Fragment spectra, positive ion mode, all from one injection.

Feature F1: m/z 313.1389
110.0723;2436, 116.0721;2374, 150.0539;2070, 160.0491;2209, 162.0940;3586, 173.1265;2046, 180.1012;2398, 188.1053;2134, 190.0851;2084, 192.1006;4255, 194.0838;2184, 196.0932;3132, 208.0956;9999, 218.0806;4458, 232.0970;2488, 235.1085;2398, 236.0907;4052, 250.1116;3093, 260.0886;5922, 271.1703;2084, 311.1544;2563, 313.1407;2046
Ion formula probably C14H21N2O6+. A better scan would help confirm this. (p = 0.80). Elutes at 1.6 min.
Peak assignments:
- 150.0539: C8H8NO2+
- 180.1012: C10H14NO2+
- 190.0851: C11H12NO2+
- 192.1006: C11H14NO2+
- 194.0838: C13H10N2+•
- 208.0956: C11H14NO3+
- 218.0806: C12H12NO3+
- 232.0970: C13H14NO3+
- 235.1085: C12H15N2O3+
- 236.0907: C12H14NO4+
- 313.1407: C14H21N2O6+ (precursor)

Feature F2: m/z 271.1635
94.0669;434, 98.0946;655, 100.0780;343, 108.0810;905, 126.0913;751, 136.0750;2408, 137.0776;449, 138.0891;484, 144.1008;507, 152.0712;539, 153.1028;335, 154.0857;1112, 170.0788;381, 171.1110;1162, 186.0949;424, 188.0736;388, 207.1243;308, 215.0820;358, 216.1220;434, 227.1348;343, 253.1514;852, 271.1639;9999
Ion formula probably C13H23N2O4+. A better scan would help confirm this. (p = 0.84). Elutes at 1.7 min.
Peak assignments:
- 108.0810: C7H10N+
- 126.0913: C7H12NO+
- 136.0750: C8H10NO+
- 144.1008: C7H14NO2+
- 152.0712: C8H10NO2+
- 153.1028: C8H13N2O+
- 154.0857: C8H12NO2+
- 207.1243: C12H17NO2+•
- 216.1220: C10H18NO4+
- 271.1639: C13H23N2O4+ (precursor)

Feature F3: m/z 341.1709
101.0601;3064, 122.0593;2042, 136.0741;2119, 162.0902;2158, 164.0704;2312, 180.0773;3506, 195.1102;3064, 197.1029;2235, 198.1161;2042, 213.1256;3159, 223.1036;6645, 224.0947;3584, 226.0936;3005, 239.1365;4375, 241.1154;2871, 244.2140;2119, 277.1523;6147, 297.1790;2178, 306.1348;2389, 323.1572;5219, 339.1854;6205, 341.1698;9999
Ion C16H25N2O6+, likely [M+H]+ of C16H24N2O6; structure open. A better scan would help confirm this. (p = 0.81). Elutes at 2.3 min.
Peak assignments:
- 101.0601: C5H9O2+
- 122.0593: C7H8NO+
- 162.0902: C10H12NO+
- 164.0704: C9H10NO2+
- 180.0773: C10H12O3+•
- 197.1029: C7H17O6+
- 198.1161: C13H14N2+•
- 213.1256: C15H17O+
- 224.0947: C14H12N2O+•
- 226.0936: C10H14N2O4+•
- 297.1790: C15H25N2O4+
- 306.1348: C16H20NO5+
- 341.1698: C16H25N2O6+ (precursor)

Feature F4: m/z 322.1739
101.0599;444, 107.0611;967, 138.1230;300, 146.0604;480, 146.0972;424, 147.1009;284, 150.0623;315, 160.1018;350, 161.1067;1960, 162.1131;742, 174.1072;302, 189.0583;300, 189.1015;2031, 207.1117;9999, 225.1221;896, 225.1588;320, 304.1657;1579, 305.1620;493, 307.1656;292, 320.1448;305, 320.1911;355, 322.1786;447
Ion formula probably C16H24N3O4+. A better scan would help confirm this. (p = 0.58). Elutes at 1.9 min.
Peak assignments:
- 101.0599: C5H9O2+
- 107.0611: C6H7N2+
- 146.0604: C9H8NO+
- 146.0972: C10H12N+
- 161.1067: C10H13N2+
- 162.1131: C7H16NO3+
- 189.1015: C11H13N2O+
- 207.1117: C11H15N2O2+
- 225.1221: C11H17N2O3+
- 304.1657: C16H22N3O3+
- 322.1786: C16H24N3O4+ (precursor)

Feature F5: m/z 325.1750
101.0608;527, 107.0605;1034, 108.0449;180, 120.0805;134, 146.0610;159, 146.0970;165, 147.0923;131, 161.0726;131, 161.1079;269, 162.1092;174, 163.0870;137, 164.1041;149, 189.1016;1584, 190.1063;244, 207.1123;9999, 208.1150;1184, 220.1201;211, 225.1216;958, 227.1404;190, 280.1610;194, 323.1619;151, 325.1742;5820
Tentative formulas, best first: C16H25N2O5+ (73% of fragment height). Elutes at 1.9 min.

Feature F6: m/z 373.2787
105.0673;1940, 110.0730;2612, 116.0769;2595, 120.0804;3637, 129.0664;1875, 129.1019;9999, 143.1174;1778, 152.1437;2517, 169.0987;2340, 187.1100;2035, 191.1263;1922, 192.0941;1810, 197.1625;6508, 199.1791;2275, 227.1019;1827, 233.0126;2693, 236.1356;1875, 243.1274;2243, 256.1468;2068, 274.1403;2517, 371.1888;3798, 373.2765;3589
Low-mass fragments fit 152.1437 C10H18N+, 120.0804 C8H10N+. Possible markers: 120.0804 (phenylalanine immonium). Elutes at 2.1 min.

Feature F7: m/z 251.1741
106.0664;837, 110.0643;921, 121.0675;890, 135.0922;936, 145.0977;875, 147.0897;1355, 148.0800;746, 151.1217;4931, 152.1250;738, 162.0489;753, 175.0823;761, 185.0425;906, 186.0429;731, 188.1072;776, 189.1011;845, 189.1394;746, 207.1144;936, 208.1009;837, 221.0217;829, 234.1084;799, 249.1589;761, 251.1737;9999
Ion formula probably C14H23N2O2+. A better scan would help confirm this. Elutes at 2.0 min.

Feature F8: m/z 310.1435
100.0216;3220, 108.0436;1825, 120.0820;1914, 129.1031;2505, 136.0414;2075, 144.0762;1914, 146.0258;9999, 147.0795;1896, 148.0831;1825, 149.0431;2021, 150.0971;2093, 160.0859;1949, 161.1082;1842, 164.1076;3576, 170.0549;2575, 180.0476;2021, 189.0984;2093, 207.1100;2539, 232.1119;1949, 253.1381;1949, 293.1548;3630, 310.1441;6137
Low-mass fragments fit 164.1076 C10H14NO+, 129.1031 C6H13N2O+. Elutes at 2.3 min.

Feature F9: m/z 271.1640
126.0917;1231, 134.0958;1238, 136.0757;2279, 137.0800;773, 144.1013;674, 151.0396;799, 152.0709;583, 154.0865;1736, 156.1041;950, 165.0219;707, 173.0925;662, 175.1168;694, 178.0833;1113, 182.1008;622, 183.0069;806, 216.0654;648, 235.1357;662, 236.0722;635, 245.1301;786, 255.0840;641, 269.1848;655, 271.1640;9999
Ion formula probably C13H23N2O4+. A better scan would help confirm this. Elutes at 2.2 min.

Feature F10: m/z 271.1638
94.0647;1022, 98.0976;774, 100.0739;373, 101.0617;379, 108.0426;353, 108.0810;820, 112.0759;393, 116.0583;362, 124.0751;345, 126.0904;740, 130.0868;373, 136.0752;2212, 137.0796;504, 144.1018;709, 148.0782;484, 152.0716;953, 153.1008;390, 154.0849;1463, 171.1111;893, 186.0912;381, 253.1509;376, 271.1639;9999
Ion formula probably C13H23N2O4+. Elutes at 1.7 min.

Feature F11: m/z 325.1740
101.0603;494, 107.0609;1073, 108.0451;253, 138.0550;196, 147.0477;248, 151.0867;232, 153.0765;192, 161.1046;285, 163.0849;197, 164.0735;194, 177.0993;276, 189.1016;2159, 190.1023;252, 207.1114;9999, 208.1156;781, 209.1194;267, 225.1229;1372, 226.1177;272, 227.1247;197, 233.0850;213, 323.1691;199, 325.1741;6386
Ion formula probably C16H25N2O5+. A better scan would help confirm this. (p = 0.83). Elutes at 1.7 min.
Peak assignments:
- 101.0603: C5H9O2+
- 107.0609: C6H7N2+
- 189.1016: C11H13N2O+
- 207.1114: C11H15N2O2+
- 225.1229: C11H17N2O3+

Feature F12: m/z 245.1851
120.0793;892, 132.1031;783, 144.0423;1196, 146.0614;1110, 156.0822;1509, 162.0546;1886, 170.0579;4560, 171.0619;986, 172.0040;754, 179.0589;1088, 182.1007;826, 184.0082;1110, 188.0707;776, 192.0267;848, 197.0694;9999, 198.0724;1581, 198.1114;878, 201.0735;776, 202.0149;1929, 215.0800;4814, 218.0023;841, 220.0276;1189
No annotation. Elutes at 1.8 min.

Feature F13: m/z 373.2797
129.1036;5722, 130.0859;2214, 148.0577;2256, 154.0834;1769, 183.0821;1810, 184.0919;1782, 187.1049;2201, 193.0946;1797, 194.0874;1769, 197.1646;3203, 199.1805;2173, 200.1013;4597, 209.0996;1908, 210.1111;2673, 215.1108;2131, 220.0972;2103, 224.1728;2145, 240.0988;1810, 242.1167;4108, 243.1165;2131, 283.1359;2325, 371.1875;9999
No annotation. Elutes at 1.6 min.

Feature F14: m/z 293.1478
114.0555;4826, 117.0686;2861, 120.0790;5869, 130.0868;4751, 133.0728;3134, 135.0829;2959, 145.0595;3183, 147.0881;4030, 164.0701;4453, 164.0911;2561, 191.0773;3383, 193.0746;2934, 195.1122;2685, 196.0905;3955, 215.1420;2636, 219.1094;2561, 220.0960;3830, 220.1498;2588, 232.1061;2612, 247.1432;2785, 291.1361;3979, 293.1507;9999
Ion formula probably C15H21N2O4+. (p = 0.68). Elutes at 1.7 min.
Ranked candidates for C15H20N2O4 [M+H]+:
- Filaminast, COc1ccc(C(C)=NOC(N)=O)cc1OC1CCCC1 (0.26)
- something else (0.74)
Peak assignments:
- 114.0555: C5H8NO2+
- 117.0686: C9H9+
- 130.0868: C6H12NO2+
- 145.0595: C5H9N2O3+
- 164.0701: C9H10NO2+
- 164.0911: C6H14NO4+
- 193.0746: C13H9N2+
- 195.1122: C10H15N2O2+
- 220.0960: C12H14NO3+
- 247.1432: C14H19N2O2+
- 293.1507: C15H21N2O4+ (precursor)

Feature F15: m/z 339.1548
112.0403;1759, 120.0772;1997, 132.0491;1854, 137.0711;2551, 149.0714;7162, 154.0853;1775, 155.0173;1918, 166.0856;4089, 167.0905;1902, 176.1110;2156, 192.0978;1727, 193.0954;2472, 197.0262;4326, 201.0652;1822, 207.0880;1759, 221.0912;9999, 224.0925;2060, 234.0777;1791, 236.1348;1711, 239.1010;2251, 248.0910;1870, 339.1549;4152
Ion formula probably C16H23N2O6+. A better scan would help confirm this. (p = 0.69). Elutes at 1.6 min.
Ranked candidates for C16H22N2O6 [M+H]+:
- Aziridyl benzoquinone, COCCOC1=C(N2CC2)C(=O)C(OCCOC)=C(N2CC2)C1=O (0.16)
- CC(C)(C)OC(=O)NCC(O)C(O)c1ccc2c(c1)OCC(=O)N2 (0.03)
- something else (0.81)
Peak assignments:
- 137.0711: C7H9N2O+
- 149.0714: C8H9N2O+
- 154.0853: C8H12NO2+
- 166.0856: C9H12NO2+
- 207.0880: C11H13NO3+•
- 221.0912: C11H13N2O3+
- 224.0925: C11H14NO4+
- 234.0777: C15H10N2O+•
- 239.1010: C11H15N2O4+
- 248.0910: C13H14NO4+
- 339.1549: C16H23N2O6+ (precursor)

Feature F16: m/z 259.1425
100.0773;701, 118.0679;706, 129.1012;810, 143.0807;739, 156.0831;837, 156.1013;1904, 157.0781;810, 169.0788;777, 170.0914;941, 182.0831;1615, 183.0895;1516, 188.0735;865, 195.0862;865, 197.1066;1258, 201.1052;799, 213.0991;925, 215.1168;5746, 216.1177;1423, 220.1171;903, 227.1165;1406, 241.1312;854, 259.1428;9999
Ion formula probably C15H19N2O2+. Elutes at 1.6 min.

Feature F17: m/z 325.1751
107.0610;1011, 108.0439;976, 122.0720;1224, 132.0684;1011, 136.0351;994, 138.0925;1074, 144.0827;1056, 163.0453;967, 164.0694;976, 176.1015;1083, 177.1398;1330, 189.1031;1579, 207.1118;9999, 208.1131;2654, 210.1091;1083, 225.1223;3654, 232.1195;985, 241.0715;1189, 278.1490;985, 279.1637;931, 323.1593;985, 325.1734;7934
Ion formula probably C16H25N2O5+. A better scan would help confirm this. (p = 0.82). Elutes at 1.6 min.
Peak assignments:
- 107.0610: C6H7N2+
- 108.0439: C6H6NO+
- 122.0720: C8H10O+•
- 132.0684: C8H8N2+•
- 164.0694: C9H10NO2+
- 189.1031: C11H13N2O+
- 207.1118: C11H15N2O2+
- 225.1223: C11H17N2O3+
- 325.1734: C16H25N2O5+ (precursor)

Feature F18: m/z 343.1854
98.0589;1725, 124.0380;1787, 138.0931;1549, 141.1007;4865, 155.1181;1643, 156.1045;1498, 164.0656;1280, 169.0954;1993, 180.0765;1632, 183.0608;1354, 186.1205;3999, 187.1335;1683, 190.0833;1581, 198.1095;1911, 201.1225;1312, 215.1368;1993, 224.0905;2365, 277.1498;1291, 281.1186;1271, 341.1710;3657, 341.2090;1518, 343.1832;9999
Low-mass fragments fit 155.1181 C8H15N2O+. Elutes at 2.1 min.

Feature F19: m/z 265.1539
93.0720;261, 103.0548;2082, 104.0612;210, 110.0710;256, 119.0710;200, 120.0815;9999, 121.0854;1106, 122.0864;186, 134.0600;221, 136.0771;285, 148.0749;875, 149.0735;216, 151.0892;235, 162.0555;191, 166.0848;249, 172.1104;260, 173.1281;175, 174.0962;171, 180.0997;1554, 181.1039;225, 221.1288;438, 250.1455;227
[M+H]+ of C14H20N2O3; a weak lead is Phenylalanylvaline, CC(C)C(NC(=O)C(N)Cc1ccccc1)C(=O)O or something close to it. Class: Carboxylic acids and derivatives. (p = 0.63). Elutes at 1.6 min.
Ranked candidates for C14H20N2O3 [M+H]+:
- Phenylalanylvaline, CC(C)C(NC(=O)C(N)Cc1ccccc1)C(=O)O (0.63)
- something else (0.37)
Peak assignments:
- 103.0548: C8H7+
- 120.0815: C8H10N+
- 148.0749: C9H10NO+
- 221.1288: C12H17N2O2+

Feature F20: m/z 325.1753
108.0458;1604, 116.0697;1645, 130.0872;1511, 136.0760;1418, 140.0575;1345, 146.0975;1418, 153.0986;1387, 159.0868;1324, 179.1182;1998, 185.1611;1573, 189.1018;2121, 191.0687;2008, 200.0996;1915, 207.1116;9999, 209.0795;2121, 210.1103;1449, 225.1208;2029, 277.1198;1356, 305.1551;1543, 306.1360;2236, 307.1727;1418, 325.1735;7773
Losses from the precursor: C6H10O4 to 179.1182. Tentative formulas, best first: C16H25N2O5+ (54% of fragment height). The first would be C16H24N2O5 as [M+H]+. Assuming C16H25N2O5+: peaks explained: 277.1198 C14H17N2O4+, 209.0795 C11H13O4+, 207.1116 C11H15N2O2+, 191.0687 C11H11O3+, 189.1018 C11H13N2O+, 179.1182 C10H15N2O+, 136.0760 C8H10NO+, 130.0872 C6H12NO2+, 116.0697 C5H10NO2+. Elutes at 2.2 min.

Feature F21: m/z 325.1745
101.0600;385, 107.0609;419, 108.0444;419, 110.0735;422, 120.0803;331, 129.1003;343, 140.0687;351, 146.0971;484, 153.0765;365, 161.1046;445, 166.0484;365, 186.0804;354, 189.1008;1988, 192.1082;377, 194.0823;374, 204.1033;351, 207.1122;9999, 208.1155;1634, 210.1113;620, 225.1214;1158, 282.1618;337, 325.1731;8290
Ion formula probably C16H25N2O5+. (p = 0.84). Elutes at 1.7 min.
Peak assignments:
- 107.0609: C6H7N2+
- 108.0444: C6H6NO+
- 146.0971: C10H12N+
- 189.1008: C11H13N2O+
- 207.1122: C11H15N2O2+
- 210.1113: C11H16NO3+
- 225.1214: C11H17N2O3+
- 325.1731: C16H25N2O5+ (precursor)

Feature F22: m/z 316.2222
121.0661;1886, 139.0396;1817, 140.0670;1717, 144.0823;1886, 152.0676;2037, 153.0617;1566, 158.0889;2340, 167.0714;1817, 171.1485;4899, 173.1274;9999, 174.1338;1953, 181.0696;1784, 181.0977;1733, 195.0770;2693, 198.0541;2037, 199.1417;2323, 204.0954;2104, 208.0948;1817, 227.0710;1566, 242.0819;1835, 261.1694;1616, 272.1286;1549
Unassigned. Elutes at 2.0 min.

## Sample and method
Species: Homo sapiens
MS platform: maXis
Sample: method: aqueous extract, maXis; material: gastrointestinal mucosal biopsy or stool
Study: Human dataset
MassIVE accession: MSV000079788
